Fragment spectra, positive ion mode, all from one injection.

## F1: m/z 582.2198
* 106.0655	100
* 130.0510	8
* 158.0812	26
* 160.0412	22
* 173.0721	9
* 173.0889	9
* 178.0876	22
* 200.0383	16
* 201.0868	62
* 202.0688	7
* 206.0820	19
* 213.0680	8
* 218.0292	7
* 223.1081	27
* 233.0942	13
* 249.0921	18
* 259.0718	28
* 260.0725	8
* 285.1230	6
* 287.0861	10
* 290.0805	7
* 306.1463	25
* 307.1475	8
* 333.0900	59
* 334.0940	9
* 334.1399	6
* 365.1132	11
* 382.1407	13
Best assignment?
Best ion formula, uncertain: C25H36N5O9S+. Estimated probability 0.69. Elutes at 4.2 min.
Peak assignments: 106.0655 C7H8N+; 130.0510 C5H8NO3+; 158.0812 C7H12NO3+; 160.0412 C9H6NO2+; 173.0721 C10H9N2O+; 178.0876 C10H12NO2+; 200.0383 C8H10NO3S+; 201.0868 C8H13N2O4+; 206.0820 C11H12NO3+; 223.1081 C11H15N2O3+

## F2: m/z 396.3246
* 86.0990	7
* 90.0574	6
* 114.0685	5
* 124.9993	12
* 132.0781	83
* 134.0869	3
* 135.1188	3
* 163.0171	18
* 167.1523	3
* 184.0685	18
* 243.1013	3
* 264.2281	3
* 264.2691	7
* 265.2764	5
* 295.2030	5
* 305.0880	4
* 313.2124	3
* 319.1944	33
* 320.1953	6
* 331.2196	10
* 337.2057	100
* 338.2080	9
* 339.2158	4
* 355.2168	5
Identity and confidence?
The ion is C22H42N3O3+. This scan alone may not settle the call. Some main peaks are unassigned, so the spectrum may be mixed. Elutes at 6.8 min.

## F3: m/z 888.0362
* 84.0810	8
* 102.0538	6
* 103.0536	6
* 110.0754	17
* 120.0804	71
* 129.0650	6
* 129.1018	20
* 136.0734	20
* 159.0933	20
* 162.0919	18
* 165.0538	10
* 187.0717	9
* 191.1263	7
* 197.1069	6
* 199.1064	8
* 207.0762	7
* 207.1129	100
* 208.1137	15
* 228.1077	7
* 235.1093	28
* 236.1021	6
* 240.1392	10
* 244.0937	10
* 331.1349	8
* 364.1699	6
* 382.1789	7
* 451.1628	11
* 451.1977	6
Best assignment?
Low-mass fragments fit 102.0538 C4H8NO2+, 84.0810 C5H10N+. Elutes at 5.2 min.

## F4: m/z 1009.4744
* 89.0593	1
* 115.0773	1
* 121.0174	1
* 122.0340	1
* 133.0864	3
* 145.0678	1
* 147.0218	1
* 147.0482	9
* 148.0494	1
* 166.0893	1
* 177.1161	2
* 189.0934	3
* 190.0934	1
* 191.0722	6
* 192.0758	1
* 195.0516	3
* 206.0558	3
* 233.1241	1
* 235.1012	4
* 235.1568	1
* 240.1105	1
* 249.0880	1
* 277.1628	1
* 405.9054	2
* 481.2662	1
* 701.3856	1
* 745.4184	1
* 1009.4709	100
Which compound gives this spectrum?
Low-mass fragments fit 115.0773 C6H11O2+, 89.0593 C4H9O2+. Commonly read as 89.0593 (polyethylene glycol unit), though other structures fit. Elutes at 9.3 min.

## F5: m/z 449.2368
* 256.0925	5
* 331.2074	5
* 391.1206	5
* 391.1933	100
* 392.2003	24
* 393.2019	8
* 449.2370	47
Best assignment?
Candidate ion formulas, none certain: C28H34ClN2O+ 0.19. Elutes at 3.0 min.

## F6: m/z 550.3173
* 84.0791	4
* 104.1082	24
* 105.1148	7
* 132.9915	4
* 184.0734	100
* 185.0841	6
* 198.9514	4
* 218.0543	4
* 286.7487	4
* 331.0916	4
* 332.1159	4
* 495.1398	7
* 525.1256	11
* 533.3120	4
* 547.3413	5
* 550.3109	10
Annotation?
A weak lead: LPC 18:3;O2, C26H48NO9P, [M+H]+. Estimated probability 0.55. Elutes at 5.1 min.
Peak assignments: 104.1082 C5H14NO+; 184.0734 C5H15NO4P+; 550.3109 C26H49NO9P+ (precursor)

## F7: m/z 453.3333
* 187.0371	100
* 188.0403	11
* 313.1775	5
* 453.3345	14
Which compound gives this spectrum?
Best ion formula, uncertain: C28H46NaO3+. Another ion of the same compound would help confirm this. Estimated probability 0.69. Elutes at 9.8 min.
Peak assignments: 187.0371 C9H8NaO3+; 313.1775 C18H26NaO3+; 453.3345 C28H46NaO3+ (precursor)

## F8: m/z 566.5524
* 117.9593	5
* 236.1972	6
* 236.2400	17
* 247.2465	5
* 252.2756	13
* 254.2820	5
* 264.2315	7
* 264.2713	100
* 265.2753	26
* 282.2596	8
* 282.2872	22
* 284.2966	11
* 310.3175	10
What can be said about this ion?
A weak lead: Cer 36:1;O2, C36H71NO3, [M+H]+. This scan alone may not settle the call. Estimated probability 0.67. Elutes at 11.1 min.
Peak assignments: 236.2400 C16H30N+; 264.2315 C17H30NO+; 264.2713 C18H34N+; 284.2966 C18H38NO+

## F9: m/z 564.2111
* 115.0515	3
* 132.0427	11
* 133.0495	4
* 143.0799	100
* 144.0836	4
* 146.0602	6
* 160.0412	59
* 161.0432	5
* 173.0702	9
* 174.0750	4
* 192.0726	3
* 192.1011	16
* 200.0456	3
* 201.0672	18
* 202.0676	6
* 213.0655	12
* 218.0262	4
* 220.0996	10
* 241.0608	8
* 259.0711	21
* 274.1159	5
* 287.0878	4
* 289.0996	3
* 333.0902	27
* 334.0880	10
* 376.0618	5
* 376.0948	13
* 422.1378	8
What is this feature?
Ion C25H34N5O8S+, likely [M+H]+ of C25H33N5O8S; structure open. Estimated probability 0.89. Elutes at 4.5 min.
Chance of each structure for C25H33N5O8S [M+H]+: CCOC(=O)C(NC(=O)C(NC(=O)N1CCN(CC)C(=O)C1=O)c1ccccc1)C1NC(C(=O)O)C(C)(C)S1 (in silico) (0.22); none of these (0.78)
Peak assignments: 146.0602 C9H8NO+; 160.0412 C9H6NO2+; 334.0880 C15H16N3O4S+; 376.0618 C16H14N3O6S+

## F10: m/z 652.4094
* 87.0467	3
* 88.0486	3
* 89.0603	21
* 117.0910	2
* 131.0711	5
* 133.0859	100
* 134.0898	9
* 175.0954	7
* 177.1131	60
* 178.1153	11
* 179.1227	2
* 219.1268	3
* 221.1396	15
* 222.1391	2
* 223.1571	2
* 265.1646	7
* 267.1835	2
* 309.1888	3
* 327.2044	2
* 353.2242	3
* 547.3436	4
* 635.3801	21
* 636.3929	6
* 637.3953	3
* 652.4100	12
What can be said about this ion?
[M+NH4]+ of C28H58O15, probably HO-PEG14-OH, OCCOCCOCCOCCOCCOCCOCCOCCOCCOCCOCCOCCOCCOCCO. Estimated probability 0.86. Elutes at 3.5 min.
Chance of each structure for C28H58O15 [M+NH4]+: HO-PEG14-OH, OCCOCCOCCOCCOCCOCCOCCOCCOCCOCCOCCOCCOCCOCCO (0.86); none of these (0.14)
Peak assignments: 89.0603 C4H9O2+; 131.0711 C6H11O3+; 133.0859 C6H13O3+; 175.0954 C8H15O4+; 177.1131 C8H17O4+; 221.1396 C10H21O5+; 265.1646 C12H25O6+; 635.3801 C28H59O15+ (loss of NH3); 652.4100 C28H62NO15+ (precursor)

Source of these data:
Sample origin: Homo sapiens
Mass spectrometer: maXis
This injection: material: plasma
Title: S aureus infection biomarkers
